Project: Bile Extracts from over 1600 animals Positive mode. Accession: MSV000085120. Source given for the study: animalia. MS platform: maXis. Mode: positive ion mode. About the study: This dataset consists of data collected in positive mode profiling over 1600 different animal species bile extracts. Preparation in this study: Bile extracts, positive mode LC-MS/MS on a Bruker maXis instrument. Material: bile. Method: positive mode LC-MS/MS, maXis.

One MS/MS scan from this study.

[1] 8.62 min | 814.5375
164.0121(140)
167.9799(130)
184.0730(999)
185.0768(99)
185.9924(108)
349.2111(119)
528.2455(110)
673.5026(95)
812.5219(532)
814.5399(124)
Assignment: Tentative composition C45H78NNaO8P+. Another ion of the same compound would help confirm this.
Peak formulas, by exact mass: m/z 814.5399 C45H78NNaO8P+ precursor | m/z 528.2455 C27H40NNaO6P+ | m/z 185.9924 C4H6NNaO4P+ | m/z 167.9799 C4H4NNaO3P+
